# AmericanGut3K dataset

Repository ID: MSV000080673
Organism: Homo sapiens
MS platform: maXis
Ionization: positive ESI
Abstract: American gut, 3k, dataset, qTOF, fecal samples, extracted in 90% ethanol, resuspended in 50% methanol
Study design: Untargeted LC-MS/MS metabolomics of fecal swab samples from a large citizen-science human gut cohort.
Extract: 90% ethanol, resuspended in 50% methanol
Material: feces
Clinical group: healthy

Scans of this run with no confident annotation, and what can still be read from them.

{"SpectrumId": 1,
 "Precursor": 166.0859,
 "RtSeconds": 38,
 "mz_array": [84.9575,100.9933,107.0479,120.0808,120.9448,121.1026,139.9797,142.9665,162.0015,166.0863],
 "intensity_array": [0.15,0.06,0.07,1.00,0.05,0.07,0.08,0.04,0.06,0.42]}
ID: Likely Phenylalanine, NC(Cc1ccccc1)C(=O)O (C9H11NO2, [M+H]+). A better scan would help confirm this. Confidence 0.79.
Chance of each structure for C9H11NO2 [M+H]+: Phenylalanine, NC(Cc1ccccc1)C(=O)O, p=0.79 | something else, p=0.21
Annotated peaks: 107.0479 = C7H7O+ (C2H5NO lost) | 120.0808 = C8H10N+ phenylalanine immonium | 166.0863 = precursor

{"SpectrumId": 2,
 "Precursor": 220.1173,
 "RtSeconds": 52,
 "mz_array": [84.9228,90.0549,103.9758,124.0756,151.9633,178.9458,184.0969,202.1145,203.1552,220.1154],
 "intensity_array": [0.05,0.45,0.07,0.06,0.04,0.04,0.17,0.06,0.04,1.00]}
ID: Neutral losses: 2 H2O to 184.0969. By mass alone: 90.0549 C3H8NO2+. Tentative formulas, best first: C9H18NO5+ (score 0.19, explains 36%). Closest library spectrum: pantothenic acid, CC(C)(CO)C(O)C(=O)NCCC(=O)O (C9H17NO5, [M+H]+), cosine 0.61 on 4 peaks; too weak to name it.

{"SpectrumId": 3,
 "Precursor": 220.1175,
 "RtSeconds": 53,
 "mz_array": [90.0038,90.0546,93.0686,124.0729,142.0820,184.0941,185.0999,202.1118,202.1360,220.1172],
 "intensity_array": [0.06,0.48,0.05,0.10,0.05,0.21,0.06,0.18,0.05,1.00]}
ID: The ion is C9H18NO5+. A better scan would help confirm this.

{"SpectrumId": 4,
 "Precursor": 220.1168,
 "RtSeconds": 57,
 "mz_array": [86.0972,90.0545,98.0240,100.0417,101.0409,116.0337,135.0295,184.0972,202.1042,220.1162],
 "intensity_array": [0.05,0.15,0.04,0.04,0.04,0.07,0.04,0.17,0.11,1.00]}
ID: [M+H]+ of C9H17NO5; a weak lead is pantothenic acid, CC(C)(CO)C(O)C(=O)NCCC(=O)O or something close to it. Confidence 0.60.
Chance of each structure for C9H17NO5 [M+H]+: pantothenic acid, CC(C)(CO)C(O)C(=O)NCCC(=O)O, p=0.39 | 2-[(2,4-dihydroxy-3,3-dimethylbutanoyl)amino]propanoic acid, CC(NC(=O)C(O)C(C)(C)CO)C(=O)O, p=0.04 | 3-[(2,4-dihydroxy-4-methylpentanoyl)amino]propanoic acid, CC(C)(O)CC(O)C(=O)NCCC(=O)O, p=0.03 | something else, p=0.54
Annotated peaks: 86.0972 = C5H12N+ | 90.0545 = C3H8NO2+ | 98.0240 = C4H4NO2+ | 116.0337 = C4H6NO3+ | 135.0295 = C4H7O5+ (C5H11N lost) | 184.0972 = C9H14NO3+ (2 H2O lost) | 220.1162 = precursor

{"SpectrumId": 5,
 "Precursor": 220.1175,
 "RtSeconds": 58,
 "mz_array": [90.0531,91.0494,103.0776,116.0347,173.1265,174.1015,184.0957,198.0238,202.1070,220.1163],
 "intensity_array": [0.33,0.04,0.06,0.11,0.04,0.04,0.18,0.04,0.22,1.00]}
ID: The ion is C9H18NO5+. A better scan would help confirm this.

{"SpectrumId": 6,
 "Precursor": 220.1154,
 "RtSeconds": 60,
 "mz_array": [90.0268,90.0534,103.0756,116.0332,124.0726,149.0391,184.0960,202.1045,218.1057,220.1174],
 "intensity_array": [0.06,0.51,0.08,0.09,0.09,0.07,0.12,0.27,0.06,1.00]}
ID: Neutral losses: H2O to 202.1045. By mass alone: 116.0332 C4H6NO3+.

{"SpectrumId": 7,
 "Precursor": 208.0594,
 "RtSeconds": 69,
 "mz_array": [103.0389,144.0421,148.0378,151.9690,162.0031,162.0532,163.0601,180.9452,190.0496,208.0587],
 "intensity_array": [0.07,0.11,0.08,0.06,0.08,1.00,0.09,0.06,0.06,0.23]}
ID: The ion is C10H10NO4+. A better scan would help confirm this.

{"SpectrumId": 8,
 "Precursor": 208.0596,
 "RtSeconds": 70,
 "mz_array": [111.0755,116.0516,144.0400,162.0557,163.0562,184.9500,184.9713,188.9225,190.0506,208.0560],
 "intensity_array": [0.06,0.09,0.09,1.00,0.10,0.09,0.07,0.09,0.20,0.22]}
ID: The ion is C10H10NO4+. A better scan would help confirm this.

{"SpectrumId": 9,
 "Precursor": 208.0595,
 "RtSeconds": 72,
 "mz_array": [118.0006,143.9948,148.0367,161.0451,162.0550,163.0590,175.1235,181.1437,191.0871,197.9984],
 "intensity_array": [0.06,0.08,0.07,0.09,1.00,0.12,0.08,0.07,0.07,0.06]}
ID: C10H10NO4+; most likely C10H9NO4 as [M+H]+. No structure assigned. A better scan would help confirm this. Confidence 0.92.
Annotated peaks: 162.0550 = C9H8NO2+ (CH2O2 lost)

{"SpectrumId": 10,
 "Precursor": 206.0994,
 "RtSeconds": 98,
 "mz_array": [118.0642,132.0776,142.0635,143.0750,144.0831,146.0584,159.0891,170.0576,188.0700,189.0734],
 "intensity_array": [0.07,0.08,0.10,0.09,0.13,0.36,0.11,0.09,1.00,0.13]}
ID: [M+H]+ of C11H12N2O2; best candidate, uncertain: Tryptophan, NC(Cc1c[nH]c2ccccc12)C(=O)O. The selected precursor is its M+1 isotope peak. Confidence 0.61.

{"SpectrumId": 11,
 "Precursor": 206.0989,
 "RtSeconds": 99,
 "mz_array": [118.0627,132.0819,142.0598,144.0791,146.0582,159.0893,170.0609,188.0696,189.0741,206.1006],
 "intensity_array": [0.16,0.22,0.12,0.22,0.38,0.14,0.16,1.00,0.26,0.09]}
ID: Unknown.

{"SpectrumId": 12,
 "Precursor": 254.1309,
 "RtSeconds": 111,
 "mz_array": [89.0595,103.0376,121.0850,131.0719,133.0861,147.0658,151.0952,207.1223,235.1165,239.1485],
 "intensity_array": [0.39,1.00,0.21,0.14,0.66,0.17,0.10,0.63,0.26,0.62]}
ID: Likely magnesium adduct ion: MgC8H21N3O3Na+. Confidence 0.52.

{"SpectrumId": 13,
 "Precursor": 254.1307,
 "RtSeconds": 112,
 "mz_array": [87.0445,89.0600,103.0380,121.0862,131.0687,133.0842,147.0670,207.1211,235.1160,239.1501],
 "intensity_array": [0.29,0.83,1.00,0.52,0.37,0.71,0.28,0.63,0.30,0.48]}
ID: No confident match or formula.

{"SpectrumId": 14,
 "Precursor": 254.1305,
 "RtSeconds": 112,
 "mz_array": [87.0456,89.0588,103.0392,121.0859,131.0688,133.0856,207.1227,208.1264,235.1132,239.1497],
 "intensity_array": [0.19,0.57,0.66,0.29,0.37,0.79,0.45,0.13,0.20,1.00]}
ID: No confident match or formula.

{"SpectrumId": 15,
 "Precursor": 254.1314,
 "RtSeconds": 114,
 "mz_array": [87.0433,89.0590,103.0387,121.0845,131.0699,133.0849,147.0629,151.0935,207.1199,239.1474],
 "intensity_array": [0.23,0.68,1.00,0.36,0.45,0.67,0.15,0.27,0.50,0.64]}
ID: Not annotated.

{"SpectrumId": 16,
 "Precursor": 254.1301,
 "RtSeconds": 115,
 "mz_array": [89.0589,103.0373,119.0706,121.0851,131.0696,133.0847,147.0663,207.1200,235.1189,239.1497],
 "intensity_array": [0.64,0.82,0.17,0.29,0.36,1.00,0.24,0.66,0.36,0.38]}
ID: No annotation.

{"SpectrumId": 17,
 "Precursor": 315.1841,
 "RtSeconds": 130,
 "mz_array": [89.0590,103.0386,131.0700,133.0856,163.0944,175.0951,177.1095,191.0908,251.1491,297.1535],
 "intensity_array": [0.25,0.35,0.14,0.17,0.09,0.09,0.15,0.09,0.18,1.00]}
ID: Likely magnesium adduct ion: MgC15H31O3S+. Confidence 0.50.

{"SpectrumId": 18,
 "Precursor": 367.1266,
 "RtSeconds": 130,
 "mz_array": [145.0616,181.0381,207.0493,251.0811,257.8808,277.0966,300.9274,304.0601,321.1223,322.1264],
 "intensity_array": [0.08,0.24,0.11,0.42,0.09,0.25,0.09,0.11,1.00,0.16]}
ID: C20H19N2O5+; most likely C20H18N2O5 as [M+H]+. No structure assigned. A better scan would help confirm this. Confidence 0.75.
Annotated peaks: 251.0811 = C15H11N2O2+ | 277.0966 = C17H13N2O2+ (C3H6O3 lost) | 304.0601 = C18H10NO4+ (C2H9NO lost) | 321.1223 = C19H17N2O3+ (CH2O2 lost)

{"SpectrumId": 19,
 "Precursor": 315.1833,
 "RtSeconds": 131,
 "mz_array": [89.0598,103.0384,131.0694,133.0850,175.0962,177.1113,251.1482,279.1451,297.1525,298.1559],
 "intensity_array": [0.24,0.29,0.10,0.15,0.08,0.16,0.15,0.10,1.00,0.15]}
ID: Likely magnesium adduct ion: MgC15H31O3S+. Confidence 0.50.

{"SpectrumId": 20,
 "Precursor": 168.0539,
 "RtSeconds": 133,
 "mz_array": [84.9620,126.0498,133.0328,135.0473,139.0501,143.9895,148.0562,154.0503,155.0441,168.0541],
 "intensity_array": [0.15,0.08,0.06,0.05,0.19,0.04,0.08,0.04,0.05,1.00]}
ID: By mass alone: 155.0441 C6H7N2O3+, 154.0503 C7H8NO3+.

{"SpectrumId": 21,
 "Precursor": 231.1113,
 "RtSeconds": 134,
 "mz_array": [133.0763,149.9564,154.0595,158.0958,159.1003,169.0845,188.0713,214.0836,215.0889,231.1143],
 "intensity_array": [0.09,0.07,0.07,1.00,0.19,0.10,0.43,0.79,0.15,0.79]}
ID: Neutral losses: NH3 to 214.0836. By mass alone: 158.0958 C11H12N+.

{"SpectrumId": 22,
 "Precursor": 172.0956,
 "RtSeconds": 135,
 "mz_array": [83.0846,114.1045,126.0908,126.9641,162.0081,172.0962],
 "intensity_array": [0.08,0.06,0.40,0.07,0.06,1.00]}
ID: C8H14NO3+; most likely C8H13NO3 as [M+H]+. No structure assigned. Likely class: Carboxylic acids and derivatives. A better scan would help confirm this. Confidence 0.84.
Annotated peaks: 83.0846 = C6H11+ (C2H3NO3 lost) | 126.0908 = C7H12NO+ (CH2O2 lost) | 172.0962 = precursor

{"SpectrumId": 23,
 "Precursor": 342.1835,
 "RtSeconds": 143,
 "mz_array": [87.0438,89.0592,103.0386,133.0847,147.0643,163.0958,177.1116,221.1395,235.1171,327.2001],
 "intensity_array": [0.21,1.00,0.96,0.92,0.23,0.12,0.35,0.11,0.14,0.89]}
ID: Likely magnesium adduct ion: MgC18H28N3S+. Confidence 0.64.

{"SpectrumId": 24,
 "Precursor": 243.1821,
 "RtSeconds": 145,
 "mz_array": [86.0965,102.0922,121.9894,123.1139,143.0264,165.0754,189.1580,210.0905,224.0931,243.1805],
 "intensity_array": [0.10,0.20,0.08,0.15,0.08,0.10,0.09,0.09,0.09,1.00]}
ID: By mass alone: 102.0922 C5H12NO+, 86.0965 C5H12N+.

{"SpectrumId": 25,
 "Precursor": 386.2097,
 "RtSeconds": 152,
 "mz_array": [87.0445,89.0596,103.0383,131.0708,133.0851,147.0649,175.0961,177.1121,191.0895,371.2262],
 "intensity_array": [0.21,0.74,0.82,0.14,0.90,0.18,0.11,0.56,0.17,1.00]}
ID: Likely magnesium adduct ion: MgC13H34N2O9+. Confidence 0.74.

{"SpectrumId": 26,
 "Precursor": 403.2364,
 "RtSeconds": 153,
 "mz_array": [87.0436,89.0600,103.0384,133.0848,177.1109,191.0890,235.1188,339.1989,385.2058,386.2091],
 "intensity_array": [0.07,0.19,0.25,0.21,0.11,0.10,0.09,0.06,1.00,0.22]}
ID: Likely magnesium adduct ion: MgC14H36N4O6Na+. Confidence 0.73.

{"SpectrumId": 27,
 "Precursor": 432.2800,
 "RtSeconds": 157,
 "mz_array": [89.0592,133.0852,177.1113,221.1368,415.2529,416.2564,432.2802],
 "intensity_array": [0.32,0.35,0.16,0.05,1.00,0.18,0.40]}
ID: Likely Nonaethylene glycol, OCCOCCOCCOCCOCCOCCOCCOCCOCCO (C18H38O10, [M+NH4]+). Likely class: Organooxygen compounds. Confidence 0.87.
Chance of each structure for C18H38O10 [M+NH4]+: Nonaethylene glycol, OCCOCCOCCOCCOCCOCCOCCOCCOCCO, p=0.87 | something else, p=0.13
Annotated peaks: 89.0592 = C4H9O2+ (*CCOCCO) | 133.0852 = C6H13O3+ (*CCOCCOCCO) | 177.1113 = C8H17O4+ (*CCOCCOCCOCCO) | 221.1368 = C10H21O5+ (*CCOCCOCCOCCOCCO) | 415.2529 = C18H39O10+ (NH3 lost) | 432.2802 = precursor

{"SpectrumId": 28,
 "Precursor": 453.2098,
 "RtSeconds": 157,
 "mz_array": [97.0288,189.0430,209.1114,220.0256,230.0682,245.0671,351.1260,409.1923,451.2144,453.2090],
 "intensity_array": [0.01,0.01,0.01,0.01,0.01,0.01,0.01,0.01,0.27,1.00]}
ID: The ion is C18H38KO10+. This ion alone may not settle the call.

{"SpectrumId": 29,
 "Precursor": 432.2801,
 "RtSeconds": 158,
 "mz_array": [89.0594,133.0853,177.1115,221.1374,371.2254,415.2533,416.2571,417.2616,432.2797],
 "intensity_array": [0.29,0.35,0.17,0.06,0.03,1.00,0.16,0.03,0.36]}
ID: Likely Nonaethylene glycol, OCCOCCOCCOCCOCCOCCOCCOCCOCCO (C18H38O10, [M+NH4]+). Likely class: Organooxygen compounds. Confidence 0.87.
Chance of each structure for C18H38O10 [M+NH4]+: Nonaethylene glycol, OCCOCCOCCOCCOCCOCCOCCOCCOCCO, p=0.87 | something else, p=0.13
Annotated peaks: 89.0594 = C4H9O2+ (*CCOCCO) | 133.0853 = C6H13O3+ (*CCOCCOCCO) | 177.1115 = C8H17O4+ (*CCOCCOCCOCCO) | 221.1374 = C10H21O5+ (*CCOCCOCCOCCOCCO) | 415.2533 = C18H39O10+ (NH3 lost) | 432.2797 = precursor

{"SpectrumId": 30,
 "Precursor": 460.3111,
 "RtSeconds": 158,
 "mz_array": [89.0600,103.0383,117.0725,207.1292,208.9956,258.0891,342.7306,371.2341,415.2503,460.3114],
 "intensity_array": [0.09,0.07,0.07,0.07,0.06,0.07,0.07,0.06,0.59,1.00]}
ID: C20H46NO10+; most likely C20H42O10 as [M+NH4]+. No structure assigned. Likely class: Organooxygen compounds. A better scan would help confirm this. Confidence 0.81.
Chance of each structure for C20H42O10 [M+NH4]+: PEG-10EO, CCOCCOCCOCCOCCOCCOCCOCCOCCOCCO, p=0.39 | something else, p=0.61
Annotated peaks: 89.0600 = C4H9O2+ | 103.0383 = C4H7O3+ | 415.2503 = C18H39O10+ (C2H7N lost) | 460.3114 = precursor

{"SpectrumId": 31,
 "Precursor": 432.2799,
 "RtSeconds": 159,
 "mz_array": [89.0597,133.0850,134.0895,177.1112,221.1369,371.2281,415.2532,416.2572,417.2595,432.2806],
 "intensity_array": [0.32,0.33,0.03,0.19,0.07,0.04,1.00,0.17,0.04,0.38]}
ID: Likely Nonaethylene glycol, OCCOCCOCCOCCOCCOCCOCCOCCOCCO (C18H38O10, [M+NH4]+). Likely class: Organooxygen compounds. Confidence 0.87.
Chance of each structure for C18H38O10 [M+NH4]+: Nonaethylene glycol, OCCOCCOCCOCCOCCOCCOCCOCCOCCO, p=0.87 | something else, p=0.13
Annotated peaks: 89.0597 = C4H9O2+ (*CCOCCO) | 133.0850 = C6H13O3+ (*CCOCCOCCO) | 177.1112 = C8H17O4+ (*CCOCCOCCOCCO) | 221.1369 = C10H21O5+ (*CCOCCOCCOCCOCCO) | 415.2532 = C18H39O10+ (NH3 lost) | 432.2806 = precursor

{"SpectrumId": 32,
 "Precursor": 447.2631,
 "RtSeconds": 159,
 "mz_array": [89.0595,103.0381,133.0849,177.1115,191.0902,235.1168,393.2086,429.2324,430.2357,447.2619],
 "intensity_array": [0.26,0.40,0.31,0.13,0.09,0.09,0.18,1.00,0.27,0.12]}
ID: By mass alone: 103.0381 C4H7O3+, 89.0595 C4H9O2+.

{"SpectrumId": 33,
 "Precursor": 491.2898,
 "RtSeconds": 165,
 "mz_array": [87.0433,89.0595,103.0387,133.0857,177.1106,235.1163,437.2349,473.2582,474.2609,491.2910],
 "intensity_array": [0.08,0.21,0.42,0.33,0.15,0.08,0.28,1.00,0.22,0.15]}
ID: Best ion formula, uncertain: C28H44O5P+. The call may need more than this one scan.

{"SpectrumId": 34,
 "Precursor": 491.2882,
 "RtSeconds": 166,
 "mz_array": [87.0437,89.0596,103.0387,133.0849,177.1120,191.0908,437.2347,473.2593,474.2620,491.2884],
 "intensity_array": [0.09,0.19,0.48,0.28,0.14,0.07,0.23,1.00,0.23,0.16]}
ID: Best ion formula, uncertain: C28H44O5P+. The call may need more than this one scan.
